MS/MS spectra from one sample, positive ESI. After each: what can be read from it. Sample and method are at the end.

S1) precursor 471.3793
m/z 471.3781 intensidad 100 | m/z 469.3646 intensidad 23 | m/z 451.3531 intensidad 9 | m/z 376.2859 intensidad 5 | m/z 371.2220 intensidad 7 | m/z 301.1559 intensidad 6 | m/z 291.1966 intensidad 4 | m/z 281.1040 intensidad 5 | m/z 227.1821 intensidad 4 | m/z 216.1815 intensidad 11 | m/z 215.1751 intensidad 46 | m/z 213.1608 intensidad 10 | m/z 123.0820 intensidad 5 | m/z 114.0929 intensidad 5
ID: Formula candidates: C26H51N2O5+, score 0.13. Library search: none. tR 4.6 min.

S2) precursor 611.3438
m/z 609.4192 intensidad 7 | m/z 608.3345 intensidad 7 | m/z 591.3201 intensidad 6 | m/z 383.2101 intensidad 6 | m/z 383.1692 intensidad 7 | m/z 367.1753 intensidad 7 | m/z 294.1862 intensidad 11 | m/z 293.1855 intensidad 65 (C16H25N2O3+) | m/z 276.1773 intensidad 9 | m/z 275.1754 intensidad 36 (C16H23N2O2+) | m/z 181.0816 intensidad 6 (C5H13N2O5+) | m/z 168.1025 intensidad 100 (C9H14NO2+) | m/z 150.0915 intensidad 47 (C9H12NO+) | m/z 123.0402 intensidad 11 (C2H7N2O4+)
ID: Likely formula C33H46N4O7 ([M+H]+, ion C33H47N4O7+). Likely class: Tetrapyrroles and derivatives. tR 4.9 min.

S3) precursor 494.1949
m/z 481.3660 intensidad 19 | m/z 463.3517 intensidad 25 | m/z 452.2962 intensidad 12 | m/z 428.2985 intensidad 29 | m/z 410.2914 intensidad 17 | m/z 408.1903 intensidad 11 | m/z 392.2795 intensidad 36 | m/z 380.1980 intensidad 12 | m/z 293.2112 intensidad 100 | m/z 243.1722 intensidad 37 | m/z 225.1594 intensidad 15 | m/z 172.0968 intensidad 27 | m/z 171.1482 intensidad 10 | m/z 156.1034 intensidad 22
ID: Low-mass fragments fit 172.0968 C8H14NO3+. No formula scored well. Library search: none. tR 4.5 min.

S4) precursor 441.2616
m/z 384.3396 intensidad 6 | m/z 383.1815 intensidad 11 (C16H32O8P+ (loss of C4H10)) | m/z 299.2564 intensidad 27 | m/z 268.2621 intensidad 6 | m/z 237.1104 intensidad 6 | m/z 179.0717 intensidad 5 | m/z 173.0217 intensidad 10 (C3H10O6P+) | m/z 155.0098 intensidad 100 (C3H8O5P+) | m/z 140.0326 intensidad 8 | m/z 137.0565 intensidad 5 | m/z 133.1007 intensidad 12 (C10H13+) | m/z 123.0399 intensidad 7 | m/z 98.9848 intensidad 43 (H4O4P+) | m/z 83.0865 intensidad 5
ID: Ion formula probably C20H42O8P+. tR 6.2 min.

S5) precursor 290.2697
m/z 290.2697 intensidad 35 (C16H36NO3+ (precursor)) | m/z 243.2518 intensidad 19 | m/z 242.2486 intensidad 100 (C15H32NO+ (loss of CH4O2)) | m/z 202.1050 intensidad 7 | m/z 144.0835 intensidad 5 | m/z 137.0602 intensidad 4 | m/z 122.0826 intensidad 4 | m/z 118.0864 intensidad 13 (C5H12NO2+) | m/z 88.0772 intensidad 14 | m/z 81.0713 intensidad 4
ID: Ion formula probably C16H36NO3+. A better scan would help confirm this. tR 5.4 min.
Chance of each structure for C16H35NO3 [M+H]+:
  0.30 N,N-bis(2-hydroxyethyl)dodecan-1-amine oxide, CCCCCCCCCCCC[N+]([O-])(CCO)CCO
  0.70 none of these

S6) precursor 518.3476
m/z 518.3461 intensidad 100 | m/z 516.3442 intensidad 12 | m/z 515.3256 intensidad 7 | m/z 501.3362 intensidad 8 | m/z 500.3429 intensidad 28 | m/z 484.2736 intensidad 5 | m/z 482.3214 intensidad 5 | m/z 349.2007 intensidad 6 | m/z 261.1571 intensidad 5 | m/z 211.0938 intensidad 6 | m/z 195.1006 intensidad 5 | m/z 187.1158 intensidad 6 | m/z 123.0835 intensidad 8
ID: Ion formula probably C30H48NO6+. A better scan would help confirm this. tR 5.2 min.

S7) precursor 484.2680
m/z 312.2570 intensidad 11 | m/z 300.2631 intensidad 14 | m/z 299.2589 intensidad 100 (C18H35O3+) | m/z 297.2393 intensidad 11 | m/z 295.1496 intensidad 5 | m/z 237.1102 intensidad 11 | m/z 221.1152 intensidad 6 | m/z 209.0750 intensidad 5 | m/z 205.0834 intensidad 8 | m/z 155.0103 intensidad 8 (C3H8O5P+) | m/z 142.0498 intensidad 5 (C6H8NO3+) | m/z 130.0486 intensidad 9 | m/z 95.0847 intensidad 7 (C7H11+) | m/z 88.0393 intensidad 7 (C3H6NO2+)
ID: Ion formula probably C21H43NO9P+. Likely class: Glycerophospholipids. A better scan would help confirm this. tR 6.0 min.

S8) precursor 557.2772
m/z 557.2769 intensidad 100 (C32H37N4O5+ (precursor)) | m/z 555.3575 intensidad 10 | m/z 555.2617 intensidad 30 | m/z 529.2787 intensidad 13 (C31H37N4O4+ (loss of CO)) | m/z 420.1955 intensidad 13 (C29H26NO2+) | m/z 314.1629 intensidad 13 (C18H22N2O3+•) | m/z 313.1558 intensidad 55 (C18H21N2O3+) | m/z 299.2590 intensidad 13 | m/z 271.1422 intensidad 10 (C13H21NO5+•) | m/z 269.1305 intensidad 29 | m/z 242.1377 intensidad 17 | m/z 241.1356 intensidad 53 | m/z 174.0918 intensidad 13 (C11H12NO+) | m/z 123.0430 intensidad 16
ID: Likely formula C32H36N4O5 ([M+H]+, ion C32H37N4O5+). A better scan would help confirm this. tR 6.0 min.

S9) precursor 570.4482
m/z 570.4478 intensidad 100 (C31H60N3O6+ (precursor)) | m/z 554.4421 intensidad 3 | m/z 553.4402 intensidad 11 | m/z 552.4375 intensidad 32 (C31H58N3O5+ (loss of H2O)) | m/z 534.4260 intensidad 2 (C31H56N3O4+ (loss of 2 H2O)) | m/z 465.3706 intensidad 4 | m/z 315.2483 intensidad 2 | m/z 314.2444 intensidad 14 (C16H32N3O3+) | m/z 286.2512 intensidad 4 | m/z 244.2387 intensidad 13 (C13H30N3O+) | m/z 227.2125 intensidad 7 (C13H27N2O+) | m/z 157.1702 intensidad 2 (C9H21N2+) | m/z 143.1256 intensidad 2 | m/z 142.1229 intensidad 13 (C8H16NO+)
ID: Ion formula probably C31H60N3O6+. tR 4.8 min.

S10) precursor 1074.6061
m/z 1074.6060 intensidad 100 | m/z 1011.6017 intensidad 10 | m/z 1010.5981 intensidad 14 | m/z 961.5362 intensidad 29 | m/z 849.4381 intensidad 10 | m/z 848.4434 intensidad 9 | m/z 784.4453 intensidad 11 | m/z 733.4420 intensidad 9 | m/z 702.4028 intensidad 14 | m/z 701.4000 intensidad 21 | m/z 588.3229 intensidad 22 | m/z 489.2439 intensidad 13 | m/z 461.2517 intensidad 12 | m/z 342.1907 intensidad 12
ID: Likely formula C56H83N9O10S ([M+H]+, ion C56H84N9O10S+). Likely class: Carboxylic acids and derivatives. tR 6.0 min.
Chance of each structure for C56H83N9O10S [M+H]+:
  0.48 CCC(C)C1N=C(O)C(CC(C)C)N=C(O)C(CC[S+](C)[O-])N=C(O)C(C(C)CC)N=C(O)C(C(C)C)N=C(O)C(Cc2ccccc2)N=C(O)C(Cc2ccccc2)N=C(O)C2CCCN2C(=O)C2CCCN2C1=O
  0.14 Cyclolinopeptide C, CCC(C)C1NC(=O)C(CC[S+](C)[O-])NC(=O)C(C(C)CC)NC(=O)C(C(C)C)NC(=O)C(Cc2ccccc2)NC(=O)C(Cc2ccccc2)NC(=O)C2CCCN2C(=O)C2CCCN2C(=O)C(C(C)CC)NC1=O
  0.38 none of these

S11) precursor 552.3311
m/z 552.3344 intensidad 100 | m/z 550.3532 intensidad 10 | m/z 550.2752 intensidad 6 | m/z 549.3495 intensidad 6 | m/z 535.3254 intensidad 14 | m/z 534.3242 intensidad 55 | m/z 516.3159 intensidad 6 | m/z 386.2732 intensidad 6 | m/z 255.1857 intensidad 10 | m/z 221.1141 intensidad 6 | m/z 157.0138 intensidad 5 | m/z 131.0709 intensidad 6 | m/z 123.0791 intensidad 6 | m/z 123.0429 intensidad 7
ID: Ion formula probably C33H46NO6+. A better scan would help confirm this. tR 5.2 min.

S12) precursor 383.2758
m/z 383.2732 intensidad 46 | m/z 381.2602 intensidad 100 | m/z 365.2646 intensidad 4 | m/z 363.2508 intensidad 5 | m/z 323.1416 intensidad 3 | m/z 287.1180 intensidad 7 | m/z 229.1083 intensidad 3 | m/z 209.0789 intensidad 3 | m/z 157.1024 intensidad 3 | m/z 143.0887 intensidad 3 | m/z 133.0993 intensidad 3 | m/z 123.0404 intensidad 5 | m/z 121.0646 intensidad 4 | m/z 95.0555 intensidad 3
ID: Likely formula C20H40O5 ([M+Na]+, ion C20H40NaO5+). tR 4.8 min.

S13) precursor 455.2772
m/z 453.2928 intensidad 4 | m/z 397.1990 intensidad 7 (C17H34O8P+ (loss of C4H10)) | m/z 396.1660 intensidad 4 | m/z 313.2767 intensidad 6 | m/z 251.1236 intensidad 5 | m/z 229.0520 intensidad 7 | m/z 209.0745 intensidad 6 | m/z 195.1023 intensidad 4 (C11H15O3+) | m/z 193.0833 intensidad 4 | m/z 173.0220 intensidad 10 | m/z 155.0100 intensidad 100 (C3H8O5P+) | m/z 123.0410 intensidad 10 | m/z 98.9832 intensidad 42 (H4O4P+) | m/z 95.0865 intensidad 7 (C7H11+)
ID: Ion formula probably C21H44O8P+. Likely class: Glycerophospholipids. A better scan would help confirm this. tR 6.5 min.

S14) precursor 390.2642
m/z 390.2646 intensidad 100 (C23H36NO4+ (precursor)) | m/z 297.0706 intensidad 1 | m/z 293.2174 intensidad 1 | m/z 292.2279 intensidad 2 (C18H30NO2+ (loss of C5H6O2)) | m/z 291.2178 intensidad 7 (C18H29NO2+•) | m/z 290.2102 intensidad 20 (C18H28NO2+) | m/z 273.2078 intensidad 5 | m/z 272.2035 intensidad 21 | m/z 244.2034 intensidad 1 | m/z 160.1143 intensidad 1 | m/z 147.0451 intensidad 1 | m/z 146.0960 intensidad 2 (C10H12N+) | m/z 101.0605 intensidad 2 (C5H9O2+)
ID: Likely formula C23H35NO4 ([M+H]+, ion C23H36NO4+). tR 4.5 min.

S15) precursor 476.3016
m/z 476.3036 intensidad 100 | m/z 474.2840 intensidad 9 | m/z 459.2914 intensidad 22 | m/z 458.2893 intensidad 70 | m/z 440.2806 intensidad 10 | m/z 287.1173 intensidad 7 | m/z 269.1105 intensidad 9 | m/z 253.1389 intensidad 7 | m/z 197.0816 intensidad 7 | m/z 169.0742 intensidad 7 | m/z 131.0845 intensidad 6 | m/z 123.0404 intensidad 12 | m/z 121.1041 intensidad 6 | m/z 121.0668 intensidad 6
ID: Neutral losses: H2O to 458.2893, 2 H2O to 440.2806. No formula scored well. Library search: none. tR 4.8 min.

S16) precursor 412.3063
m/z 412.3069 intensidad 12 (C23H42NO5+ (precursor)) | m/z 410.2827 intensidad 3 | m/z 410.2532 intensidad 4 | m/z 292.1744 intensidad 3 | m/z 209.0782 intensidad 5 | m/z 200.1673 intensidad 10 | m/z 186.1517 intensidad 4 | m/z 165.0902 intensidad 3 | m/z 161.1325 intensidad 3 | m/z 144.1017 intensidad 13 (C7H14NO2+) | m/z 126.0898 intensidad 4 | m/z 119.0892 intensidad 9 | m/z 118.0864 intensidad 100 (C5H12NO2+) | m/z 95.0849 intensidad 5 (C7H11+)
ID: Likely formula C23H41NO5 ([M+H]+, ion C23H42NO5+). A better scan would help confirm this. tR 4.9 min.

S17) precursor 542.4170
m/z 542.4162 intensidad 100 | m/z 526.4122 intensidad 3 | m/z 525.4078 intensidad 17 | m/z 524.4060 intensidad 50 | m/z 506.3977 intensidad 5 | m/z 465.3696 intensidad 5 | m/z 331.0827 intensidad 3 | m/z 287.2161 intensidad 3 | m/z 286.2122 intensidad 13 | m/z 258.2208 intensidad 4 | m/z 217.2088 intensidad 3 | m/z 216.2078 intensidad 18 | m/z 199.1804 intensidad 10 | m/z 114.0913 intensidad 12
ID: Neutral losses: H2O to 524.4060. Low-mass fragments fit 114.0913 C6H12NO+. No formula scored well. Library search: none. tR 4.6 min.

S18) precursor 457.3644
m/z 457.3638 intensidad 100 (C25H49N2O5+ (precursor)) | m/z 455.3470 intensidad 28 | m/z 441.3609 intensidad 5 | m/z 440.3563 intensidad 18 | m/z 439.3530 intensidad 61 (C25H47N2O4+ (loss of H2O)) | m/z 437.3437 intensidad 8 | m/z 421.3466 intensidad 11 | m/z 384.2758 intensidad 5 (C21H38NO5+ (loss of C4H11N)) | m/z 366.2615 intensidad 20 | m/z 201.1591 intensidad 24 (C10H21N2O2+) | m/z 199.1440 intensidad 8 (C10H19N2O2+) | m/z 173.1662 intensidad 11 | m/z 131.1550 intensidad 12 (C7H19N2+) | m/z 114.1277 intensidad 17 (C7H16N+)
ID: Ion formula probably C25H49N2O5+. tR 4.6 min.

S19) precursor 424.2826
m/z 424.2829 intensidad 5 (C20H43NO6P+ (precursor)) | m/z 406.2733 intensidad 6 (C20H41NO5P+ (loss of H2O)) | m/z 351.2470 intensidad 3 | m/z 350.2425 intensidad 8 | m/z 271.2830 intensidad 4 | m/z 270.2796 intensidad 29 (C17H36NO+) | m/z 253.2724 intensidad 20 | m/z 252.2686 intensidad 100 (C17H34N+) | m/z 237.1058 intensidad 3 | m/z 179.0704 intensidad 3 | m/z 155.0099 intensidad 6 (C3H8O5P+) | m/z 133.0991 intensidad 2 | m/z 98.9806 intensidad 2 | m/z 84.0814 intensidad 5 (C5H10N+)
ID: Likely formula C20H42NO6P ([M+H]+, ion C20H43NO6P+). Likely class: Glycerophospholipids. tR 6.3 min.

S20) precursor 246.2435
m/z 246.2425 intensidad 100 (C14H32NO2+ (precursor)) | m/z 229.2303 intensidad 3 | m/z 228.2331 intensidad 18 (C14H30NO+ (loss of H2O)) | m/z 202.2189 intensidad 6 | m/z 131.0011 intensidad 3 | m/z 124.0879 intensidad 3 | m/z 119.0867 intensidad 2 | m/z 117.0703 intensidad 2 | m/z 106.0847 intensidad 7 | m/z 102.0908 intensidad 7 (C5H12NO+) | m/z 91.0557 intensidad 3 | m/z 88.0767 intensidad 12 (C4H10NO+)
ID: Ion formula C14H32NO2+; adduct and structure open. A better scan would help confirm this. tR 4.6 min.
Chance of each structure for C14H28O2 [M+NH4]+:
  0.30 Myristic acid, CCCCCCCCCCCCCC(=O)O
  0.70 none of these

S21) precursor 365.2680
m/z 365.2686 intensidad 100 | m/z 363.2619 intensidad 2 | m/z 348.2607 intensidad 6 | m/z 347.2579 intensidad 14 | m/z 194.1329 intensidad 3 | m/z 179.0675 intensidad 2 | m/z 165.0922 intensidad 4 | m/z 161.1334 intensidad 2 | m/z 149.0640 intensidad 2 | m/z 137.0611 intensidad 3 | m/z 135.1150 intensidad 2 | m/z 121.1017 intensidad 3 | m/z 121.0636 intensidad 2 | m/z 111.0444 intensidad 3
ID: Ion formula probably C22H37O4+. tR 6.6 min.

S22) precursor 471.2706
m/z 469.1975 intensidad 6 | m/z 468.2647 intensidad 6 | m/z 300.2630 intensidad 22 | m/z 299.2581 intensidad 100 (C18H35O3+) | m/z 297.2406 intensidad 9 | m/z 209.0796 intensidad 11 | m/z 201.1642 intensidad 5 (C15H21+) | m/z 197.0716 intensidad 7 | m/z 155.0111 intensidad 24 (C3H8O5P+) | m/z 135.0789 intensidad 5 | m/z 123.0813 intensidad 10 (C8H11O+) | m/z 109.0998 intensidad 7 | m/z 98.9859 intensidad 5 | m/z 95.0860 intensidad 6 (C7H11+)
ID: Likely the lipid LPG 15:0 (C21H43O9P, [M+H]+). A better scan would help confirm this. tR 6.3 min.

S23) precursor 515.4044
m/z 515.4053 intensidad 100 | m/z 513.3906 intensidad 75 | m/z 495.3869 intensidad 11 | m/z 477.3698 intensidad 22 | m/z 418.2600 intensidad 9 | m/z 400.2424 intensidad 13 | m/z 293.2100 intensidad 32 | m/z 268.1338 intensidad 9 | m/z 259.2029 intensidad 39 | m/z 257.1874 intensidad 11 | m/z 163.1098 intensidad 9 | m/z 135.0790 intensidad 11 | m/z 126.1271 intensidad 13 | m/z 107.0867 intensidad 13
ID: Low-mass fragments fit 126.1271 C8H16N+. No formula scored well. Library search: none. tR 4.6 min.

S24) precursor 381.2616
m/z 381.2596 intensidad 100 | m/z 379.2561 intensidad 3 | m/z 363.2488 intensidad 4 (C20H36NaO4+ (loss of H2O)) | m/z 320.2658 intensidad 3 | m/z 319.2603 intensidad 11 (C19H36NaO2+ (loss of CH2O3)) | m/z 209.0790 intensidad 3 (C9H14NaO4+) | m/z 205.0844 intensidad 3 | m/z 145.1024 intensidad 5 | m/z 135.0878 intensidad 3 | m/z 125.0978 intensidad 3 | m/z 123.0782 intensidad 3 (C6H12NaO+) | m/z 81.0704 intensidad 2 (C6H9+)
ID: Ion formula probably C20H38NaO5+. tR 5.1 min.

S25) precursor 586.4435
m/z 586.4436 intensidad 100 (C31H60N3O7+ (precursor)) | m/z 568.4328 intensidad 11 (C31H58N3O6+ (loss of H2O)) | m/z 551.4249 intensidad 25 | m/z 550.4225 intensidad 60 (C31H56N3O5+ (loss of 2 H2O)) | m/z 508.4102 intensidad 5 (C29H54N3O4+ (loss of C2H6O3)) | m/z 428.3010 intensidad 11 (C23H42NO6+) | m/z 392.2789 intensidad 9 | m/z 330.2360 intensidad 7 | m/z 294.2155 intensidad 8 | m/z 293.2122 intensidad 36 (C18H29O3+) | m/z 216.2071 intensidad 17 (C11H26N3O+) | m/z 197.1660 intensidad 5 | m/z 172.0971 intensidad 8 (C8H14NO3+) | m/z 142.1233 intensidad 7 (C8H16NO+)
ID: Ion formula probably C31H60N3O7+. tR 4.7 min.

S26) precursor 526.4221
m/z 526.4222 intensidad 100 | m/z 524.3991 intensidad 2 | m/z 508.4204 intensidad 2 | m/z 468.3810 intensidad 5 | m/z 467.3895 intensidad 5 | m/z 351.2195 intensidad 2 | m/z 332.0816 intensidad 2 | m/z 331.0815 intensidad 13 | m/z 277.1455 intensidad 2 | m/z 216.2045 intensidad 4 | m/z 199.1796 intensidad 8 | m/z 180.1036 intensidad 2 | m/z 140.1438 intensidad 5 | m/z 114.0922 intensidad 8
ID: Low-mass fragments fit 140.1438 C9H18N+. No formula scored well. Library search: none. tR 4.6 min.

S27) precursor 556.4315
m/z 556.4324 intensidad 100 (C30H58N3O6+ (precursor)) | m/z 540.4258 intensidad 3 | m/z 539.4268 intensidad 12 | m/z 538.4207 intensidad 40 (C30H56N3O5+ (loss of H2O)) | m/z 521.4098 intensidad 2 | m/z 520.4091 intensidad 4 (C30H54N3O4+ (loss of 2 H2O)) | m/z 466.3701 intensidad 3 | m/z 465.3648 intensidad 8 | m/z 300.2302 intensidad 13 | m/z 272.2342 intensidad 7 (C14H30N3O2+) | m/z 231.2237 intensidad 5 | m/z 230.2231 intensidad 24 (C12H28N3O+) | m/z 213.1959 intensidad 7 (C12H25N2O+) | m/z 128.1076 intensidad 9 (C7H14NO+)
ID: Likely formula C30H57N3O6 ([M+H]+, ion C30H58N3O6+). tR 4.7 min.

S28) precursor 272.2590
m/z 272.2580 intensidad 18 (C16H34NO2+ (precursor)) | m/z 256.2629 intensidad 11 | m/z 255.2489 intensidad 22 | m/z 254.2477 intensidad 100 (C16H32NO+ (loss of H2O)) | m/z 212.2349 intensidad 5 | m/z 183.1164 intensidad 5 | m/z 106.0880 intensidad 7 | m/z 100.0769 intensidad 16 | m/z 88.0766 intensidad 10 (C4H10NO+) | m/z 86.0604 intensidad 9 (C4H8NO+) | m/z 70.0649 intensidad 6 (C4H8N+)
ID: Likely formula C16H33NO2 ([M+H]+, ion C16H34NO2+). A better scan would help confirm this. tR 5.4 min.

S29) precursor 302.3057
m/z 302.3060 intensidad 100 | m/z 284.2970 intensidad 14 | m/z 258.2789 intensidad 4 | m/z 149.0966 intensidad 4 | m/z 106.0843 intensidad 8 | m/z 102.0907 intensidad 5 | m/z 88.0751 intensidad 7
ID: Ion formula C18H40NO2+; adduct and structure open. tR 5.9 min.

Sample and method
Organism: Ceratotherium simum simum
Mass spectrometer: maXis
Preparation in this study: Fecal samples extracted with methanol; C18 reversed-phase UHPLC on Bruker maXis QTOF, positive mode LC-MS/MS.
Material: feces
Extract: methanol
Method: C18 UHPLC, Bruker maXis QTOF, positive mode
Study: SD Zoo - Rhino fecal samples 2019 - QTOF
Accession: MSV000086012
